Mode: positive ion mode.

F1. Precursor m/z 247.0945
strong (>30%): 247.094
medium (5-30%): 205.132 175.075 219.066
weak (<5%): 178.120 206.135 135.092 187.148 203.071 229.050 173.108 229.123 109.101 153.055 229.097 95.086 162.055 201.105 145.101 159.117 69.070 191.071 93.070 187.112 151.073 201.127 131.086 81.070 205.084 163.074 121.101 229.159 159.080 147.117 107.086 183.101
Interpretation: Best ion formula, uncertain: C12H16NaO4+. A better scan would help confirm this. RT = 218 s

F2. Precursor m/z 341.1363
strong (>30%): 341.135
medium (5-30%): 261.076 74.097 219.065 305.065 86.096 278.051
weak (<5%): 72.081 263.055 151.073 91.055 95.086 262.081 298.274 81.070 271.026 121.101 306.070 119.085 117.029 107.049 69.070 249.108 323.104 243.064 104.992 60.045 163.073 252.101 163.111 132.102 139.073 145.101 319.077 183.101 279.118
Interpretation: Fragments with one fitting formula: 163.111 C11H15O+, 145.101 C11H13+, 132.102 C6H14NO2+, 121.101 C9H13+, 119.085 C9H11+, 107.049 C7H7O+, 95.086 C7H11+, 91.055 C7H7+, 86.096 C5H12N+, 81.070 C6H9+, 74.097 C4H12N+, 72.081 C4H10N+, 69.070 C5H9+, 60.045 C2H6NO+. Possible markers: 91.055 (benzyl or tropylium), 86.096 (leucine or isoleucine immonium). No confident formula. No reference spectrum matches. RT = 219 s

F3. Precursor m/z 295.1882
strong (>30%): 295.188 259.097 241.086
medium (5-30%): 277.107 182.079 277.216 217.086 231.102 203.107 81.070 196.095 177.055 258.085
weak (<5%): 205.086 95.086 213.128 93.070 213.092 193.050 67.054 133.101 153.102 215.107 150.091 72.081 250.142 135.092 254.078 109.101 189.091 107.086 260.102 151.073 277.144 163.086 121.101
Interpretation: Composition C15H28NaO4+; not identified further. Another ion of the same compound would help confirm this. RT = 219 s

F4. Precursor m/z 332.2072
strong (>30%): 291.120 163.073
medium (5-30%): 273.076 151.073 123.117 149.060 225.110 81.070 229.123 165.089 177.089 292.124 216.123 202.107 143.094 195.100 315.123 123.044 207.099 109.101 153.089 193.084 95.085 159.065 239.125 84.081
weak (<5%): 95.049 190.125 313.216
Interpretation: Best ion formula, uncertain: C16H30NO6+. Another ion of the same compound would help confirm this. Some main peaks are unassigned, so the spectrum may be mixed. RT = 220 s

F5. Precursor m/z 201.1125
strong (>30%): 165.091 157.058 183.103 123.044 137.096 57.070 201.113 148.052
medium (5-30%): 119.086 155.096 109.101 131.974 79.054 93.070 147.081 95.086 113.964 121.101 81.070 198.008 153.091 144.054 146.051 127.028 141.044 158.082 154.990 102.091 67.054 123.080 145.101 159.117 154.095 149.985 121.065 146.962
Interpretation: C10H17O4+; most likely C10H16O4 as [M+H]+. No structure assigned. RT = 220 s.
Peak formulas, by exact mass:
57.070: C4H9+
67.054: C5H7+
79.054: C6H7+
81.070: C6H9+
93.070: C7H9+
95.086: C7H11+
109.101: C8H13+ (loss of C2H4O4)
119.086: C9H11+ (loss of CH6O4)
121.065: C8H9O+ (loss of C2H8O3)
121.101: C9H13+ (loss of CH4O4)
123.044: C7H7O2+ (loss of C3H10O2)
123.080: C8H11O+ (loss of C2H6O3)
137.096: C9H13O+ (loss of CH2O2 + H2O)
147.081: C10H11O+ (loss of 3 H2O)
153.091: C9H13O2+ (loss of CH4O2)
165.091: C10H13O2+ (loss of 2 H2O)
201.113: C10H17O4+ precursor

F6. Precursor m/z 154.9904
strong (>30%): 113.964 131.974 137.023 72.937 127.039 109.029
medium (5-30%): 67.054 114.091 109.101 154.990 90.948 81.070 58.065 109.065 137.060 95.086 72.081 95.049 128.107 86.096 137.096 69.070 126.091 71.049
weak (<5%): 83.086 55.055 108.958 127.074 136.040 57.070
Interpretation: Probably not a sample metabolite as such: iron adduct ion, FeC4H7N2O+. RT = 222 s

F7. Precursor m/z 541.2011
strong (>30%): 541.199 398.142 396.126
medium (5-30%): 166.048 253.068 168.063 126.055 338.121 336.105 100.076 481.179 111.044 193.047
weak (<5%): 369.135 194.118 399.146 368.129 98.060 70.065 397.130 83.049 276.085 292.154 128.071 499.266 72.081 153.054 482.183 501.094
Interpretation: Losses from the precursor: C2H4O2 to 481.179, C8H13NO5 to 338.121. Fragments with one fitting formula: 128.071 C6H10NO2+, 126.055 C6H8NO2+, 111.044 C6H7O2+, 100.076 C5H10NO+, 98.060 C5H8NO+, 83.049 C5H7O+, 70.065 C4H8N+. No confident formula. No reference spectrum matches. RT = 223 s

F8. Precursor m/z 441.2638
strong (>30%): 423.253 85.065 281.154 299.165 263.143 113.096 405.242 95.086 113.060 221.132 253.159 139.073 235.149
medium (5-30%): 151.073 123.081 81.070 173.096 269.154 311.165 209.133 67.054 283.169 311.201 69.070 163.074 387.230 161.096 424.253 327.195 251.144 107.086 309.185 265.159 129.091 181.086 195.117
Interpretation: Losses from the precursor: H2O to 423.253, 2 H2O to 405.242. Tentative formulas, best first: C27H37O5+, score 0.98. If C27H37O5+: assigned ions: 423.253 C27H35O4+, 405.242 C27H33O3+, 327.195 C21H27O3+, 311.201 C21H27O2+, 311.165 C20H23O3+, 309.185 C21H25O2+, 299.165 C19H23O3+, 283.169 C19H23O2+, 281.154 C19H21O2+, 269.154 C18H21O2+, 265.159 C19H21O+, 263.143 C19H19O+, 253.159 C18H21O+, 251.144 C18H19O+, 235.149 C18H19+, 221.132 C17H17+, 209.133 C16H17+, 195.117 C15H15+, 181.086 C10H13O3+, 173.096 C12H13O+, 163.074 C10H11O2+, 161.096 C11H13O+, 129.091 C7H13O2+, 123.081 C8H11O+, 113.096 C7H13O+, 113.060 C6H9O2+, 107.086 C8H11+, 95.086 C7H11+, 85.065 C5H9O+, 81.070 C6H9+, 69.070 C5H9+, 67.054 C5H7+. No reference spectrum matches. RT = 224 s

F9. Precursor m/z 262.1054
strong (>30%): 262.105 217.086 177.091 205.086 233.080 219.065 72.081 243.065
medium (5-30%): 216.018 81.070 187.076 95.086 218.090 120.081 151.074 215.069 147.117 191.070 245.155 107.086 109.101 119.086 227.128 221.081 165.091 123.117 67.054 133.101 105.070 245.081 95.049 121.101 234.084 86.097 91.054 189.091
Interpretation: C12H17NNaO4+; most likely C12H17NO4 as [M+Na]+. No structure assigned. A better scan would help confirm this. RT = 224 s.
Peak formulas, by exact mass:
67.054: C5H7+
72.081: C4H10N+
81.070: C6H9+
86.097: C5H12N+
91.054: C7H7+
95.049: C6H7O+
95.086: C7H11+
105.070: C8H9+
107.086: C8H11+
109.101: C8H13+
119.086: C9H11+
120.081: C8H10N+
121.101: C9H13+
123.117: C9H15+
133.101: C10H13+
147.117: C11H15+
165.091: C10H13O2+ (loss of C2H4NNaO2)
177.091: C11H13O2+ (loss of CH4NNaO2)
187.076: C12H11O2+ (loss of H6NNaO2)
189.091: C12H13O2+ (loss of H4NNaO2)
191.070: C11H11O3+ (loss of CH6NNaO)
205.086: C12H13O3+ (loss of H4NNaO)
215.069: C11H12NaO3+ (loss of CH5NO)
221.081: C12H13O4+ (loss of H4NNa)
262.105: C12H17NNaO4+ precursor
Structure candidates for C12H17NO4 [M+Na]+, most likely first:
Dihydroisoflavipucine, Cc1cc2c(c(=O)[nH]1)OC(C(O)CC(C)C)O2: 14%
something else: 86%

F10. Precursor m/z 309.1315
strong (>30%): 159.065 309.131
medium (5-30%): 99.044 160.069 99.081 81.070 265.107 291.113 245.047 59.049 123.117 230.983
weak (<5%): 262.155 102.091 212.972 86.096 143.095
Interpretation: Best ion formula, uncertain: C14H22NaO6+. Another ion of the same compound would help confirm this. RT = 225 s.
Peak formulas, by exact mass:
59.049: C3H7O+
81.070: C6H9+
99.044: C5H7O2+
99.081: C6H11O+
123.117: C9H15+
159.065: C7H11O4+
309.131: C14H22NaO6+ precursor

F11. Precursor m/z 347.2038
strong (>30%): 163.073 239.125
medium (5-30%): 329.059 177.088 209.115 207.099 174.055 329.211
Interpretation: Tentatively COCNc1nc(N(COC)COC)nc(N(COC)COC)n1 (C13H26N6O5, [M+H]+). RT = 226 s.
Peak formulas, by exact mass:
163.073: C6H7N6+
174.055: C10H8NO2+
177.088: C7H9N6+
Structure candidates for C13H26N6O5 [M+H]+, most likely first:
COCNc1nc(N(COC)COC)nc(N(COC)COC)n1: 67%
something else: 33%

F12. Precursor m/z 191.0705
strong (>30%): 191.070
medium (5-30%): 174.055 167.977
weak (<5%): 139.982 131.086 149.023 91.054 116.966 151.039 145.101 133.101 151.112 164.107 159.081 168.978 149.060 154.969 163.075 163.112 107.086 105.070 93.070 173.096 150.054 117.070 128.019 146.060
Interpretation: Composition C11H11O3+; not identified further. A better scan would help confirm this. RT = 227 s

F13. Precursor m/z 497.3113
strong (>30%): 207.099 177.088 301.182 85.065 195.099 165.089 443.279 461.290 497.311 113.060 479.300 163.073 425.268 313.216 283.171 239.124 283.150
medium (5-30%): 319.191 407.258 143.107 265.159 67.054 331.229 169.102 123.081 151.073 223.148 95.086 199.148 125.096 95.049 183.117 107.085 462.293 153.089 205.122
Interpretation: C27H45O8+; most likely C27H44O8 as [M+H]+. No structure assigned. RT = 227 s

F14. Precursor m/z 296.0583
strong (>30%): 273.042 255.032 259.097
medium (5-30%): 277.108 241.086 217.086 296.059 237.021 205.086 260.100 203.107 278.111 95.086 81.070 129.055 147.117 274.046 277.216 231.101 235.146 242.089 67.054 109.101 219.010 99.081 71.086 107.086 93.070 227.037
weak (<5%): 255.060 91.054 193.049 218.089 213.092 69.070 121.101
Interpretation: Fragments with one fitting formula: 129.055 C6H9O3+, 107.086 C8H11+, 99.081 C6H11O+, 95.086 C7H11+, 93.070 C7H9+, 81.070 C6H9+, 71.086 C5H11+, 67.054 C5H7+. No confident formula. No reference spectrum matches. RT = 228 s

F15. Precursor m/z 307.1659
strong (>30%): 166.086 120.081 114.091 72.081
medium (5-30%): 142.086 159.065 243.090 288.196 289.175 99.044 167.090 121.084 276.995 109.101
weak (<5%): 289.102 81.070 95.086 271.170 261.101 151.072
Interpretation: Tentatively Acetyl-valyl-phenylalanine, CC(=O)NC(C(=O)NC(Cc1ccccc1)C(=O)O)C(C)C or a related isomer (C16H22N2O4, [M+H]+). RT = 229 s.
Peak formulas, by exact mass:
72.081: C4H10N+
81.070: C6H9+
95.086: C7H11+
99.044: C5H7O2+
109.101: C8H13+
114.091: C6H12NO+
120.081: C8H10N+
142.086: C7H12NO2+
159.065: C7H11O4+
166.086: C9H12NO2+
Structure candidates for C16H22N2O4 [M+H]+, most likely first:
Acetyl-valyl-phenylalanine, CC(=O)NC(C(=O)NC(Cc1ccccc1)C(=O)O)C(C)C: 54%
something else: 46%

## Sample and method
Species: Alternaria
Instrument: Q Exactive
Preparation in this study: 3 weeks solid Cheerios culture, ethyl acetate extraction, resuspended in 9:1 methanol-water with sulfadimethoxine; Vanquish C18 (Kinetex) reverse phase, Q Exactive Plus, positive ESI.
Time: 3 weeks
Method: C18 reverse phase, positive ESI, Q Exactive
Material: fungal culture extract
Extract: ethyl acetate
Study: Chemical and Genetic Fungal Diversity
Keywords: LCMS, ALTERNARIA
Accession: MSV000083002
